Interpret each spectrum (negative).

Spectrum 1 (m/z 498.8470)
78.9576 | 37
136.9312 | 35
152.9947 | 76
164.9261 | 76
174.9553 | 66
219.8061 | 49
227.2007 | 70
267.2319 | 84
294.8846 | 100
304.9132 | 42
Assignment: Likely inorganic or metal-containing ion. Confidence 0.80. The spectrum may be mixed. RT = 714 s Energy setting: 40.

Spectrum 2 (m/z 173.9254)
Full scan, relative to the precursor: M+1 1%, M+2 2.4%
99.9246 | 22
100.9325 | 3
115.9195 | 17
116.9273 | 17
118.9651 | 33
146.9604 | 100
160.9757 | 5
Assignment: Likely inorganic or metal-containing ion. Confidence 0.80. RT = 715 s Energy setting: 40.

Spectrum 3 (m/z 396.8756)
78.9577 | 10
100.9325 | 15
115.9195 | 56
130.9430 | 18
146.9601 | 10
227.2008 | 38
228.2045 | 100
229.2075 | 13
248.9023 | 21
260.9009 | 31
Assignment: Likely inorganic or metal-containing ion. Confidence 0.80. The spectrum may be mixed. RT = 715 s Energy setting: 40.

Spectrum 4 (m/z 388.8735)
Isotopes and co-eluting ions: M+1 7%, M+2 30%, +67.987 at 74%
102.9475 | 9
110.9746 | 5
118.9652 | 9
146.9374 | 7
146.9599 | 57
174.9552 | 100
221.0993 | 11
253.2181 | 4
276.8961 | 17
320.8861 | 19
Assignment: Likely inorganic or metal-containing ion. Confidence 0.80. RT = 715 s Energy setting: 40.

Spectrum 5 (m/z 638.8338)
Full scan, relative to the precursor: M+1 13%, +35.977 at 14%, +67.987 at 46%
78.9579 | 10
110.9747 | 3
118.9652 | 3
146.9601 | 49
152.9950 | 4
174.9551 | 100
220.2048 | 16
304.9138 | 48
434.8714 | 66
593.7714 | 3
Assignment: Likely inorganic or metal-containing ion. Confidence 0.80. RT = 716 s Energy setting: 40.

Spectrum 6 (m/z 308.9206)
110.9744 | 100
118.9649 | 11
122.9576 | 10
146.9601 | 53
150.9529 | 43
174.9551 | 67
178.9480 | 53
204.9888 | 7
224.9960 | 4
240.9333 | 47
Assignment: Likely inorganic or metal-containing ion. Confidence 0.80. The spectrum may be mixed. RT = 716 s Energy setting: 40.

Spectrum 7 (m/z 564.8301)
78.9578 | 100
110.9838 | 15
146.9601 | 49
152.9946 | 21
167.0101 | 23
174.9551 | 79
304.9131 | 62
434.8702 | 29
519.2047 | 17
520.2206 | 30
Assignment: Likely inorganic or metal-containing ion. Confidence 0.80. The spectrum may be mixed. RT = 716 s Energy setting: 40.

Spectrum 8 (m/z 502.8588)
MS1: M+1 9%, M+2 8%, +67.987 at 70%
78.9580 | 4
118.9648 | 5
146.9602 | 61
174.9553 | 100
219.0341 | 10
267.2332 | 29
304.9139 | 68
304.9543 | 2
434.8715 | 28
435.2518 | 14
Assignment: Likely inorganic or metal-containing ion. Confidence 0.80. RT = 716 s Energy setting: 40.

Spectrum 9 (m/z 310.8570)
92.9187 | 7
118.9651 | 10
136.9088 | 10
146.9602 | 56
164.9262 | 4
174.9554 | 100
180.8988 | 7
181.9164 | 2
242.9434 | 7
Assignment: Likely inorganic or metal-containing ion. Confidence 0.80. The spectrum may be mixed. RT = 716 s Energy setting: 40.

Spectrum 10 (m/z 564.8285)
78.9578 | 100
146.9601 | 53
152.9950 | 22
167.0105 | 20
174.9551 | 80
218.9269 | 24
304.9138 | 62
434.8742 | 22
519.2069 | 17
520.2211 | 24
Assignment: Likely inorganic or metal-containing ion. Confidence 0.80. The spectrum may be mixed. RT = 716 s Energy setting: 40.

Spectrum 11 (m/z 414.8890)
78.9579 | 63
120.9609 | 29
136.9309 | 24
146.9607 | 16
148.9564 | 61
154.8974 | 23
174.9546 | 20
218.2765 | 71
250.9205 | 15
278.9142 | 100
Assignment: Likely inorganic or metal-containing ion. Confidence 0.80. The spectrum may be mixed. RT = 716 s Energy setting: 40.

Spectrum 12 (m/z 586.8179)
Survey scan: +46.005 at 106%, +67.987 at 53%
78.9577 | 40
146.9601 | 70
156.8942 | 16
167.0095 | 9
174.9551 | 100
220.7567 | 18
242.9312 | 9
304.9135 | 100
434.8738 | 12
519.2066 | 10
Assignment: Likely inorganic or metal-containing ion. Confidence 0.80. RT = 717 s Energy setting: 40.

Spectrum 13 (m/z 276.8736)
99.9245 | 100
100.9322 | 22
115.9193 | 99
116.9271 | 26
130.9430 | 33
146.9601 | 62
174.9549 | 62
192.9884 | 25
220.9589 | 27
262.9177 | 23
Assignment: Likely inorganic or metal-containing ion. Confidence 0.80. The spectrum may be mixed. RT = 717 s Energy setting: 40.

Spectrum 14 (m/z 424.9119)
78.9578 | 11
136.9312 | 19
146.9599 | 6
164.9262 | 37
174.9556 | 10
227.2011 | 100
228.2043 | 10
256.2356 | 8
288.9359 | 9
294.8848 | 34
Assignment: Likely inorganic or metal-containing ion. Confidence 0.80. The spectrum may be mixed. RT = 717 s Energy setting: 40.

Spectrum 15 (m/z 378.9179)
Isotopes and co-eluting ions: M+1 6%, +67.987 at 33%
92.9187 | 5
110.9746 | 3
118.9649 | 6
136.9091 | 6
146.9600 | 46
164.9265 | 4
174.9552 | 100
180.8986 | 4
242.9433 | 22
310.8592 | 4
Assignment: Likely inorganic or metal-containing ion. Confidence 0.80. RT = 717 s Energy setting: 40.

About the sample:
Organism or sample type: Edwardsiella tarda
Instrument: Agilent 6470A
Preparation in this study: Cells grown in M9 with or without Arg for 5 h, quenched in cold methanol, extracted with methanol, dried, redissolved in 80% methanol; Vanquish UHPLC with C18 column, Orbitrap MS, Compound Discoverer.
Run details: treatment: control (no arginine); strain: ATCC 15947; medium: M9 minimal medium; time: 5 h; material: Bacterial cells
Study: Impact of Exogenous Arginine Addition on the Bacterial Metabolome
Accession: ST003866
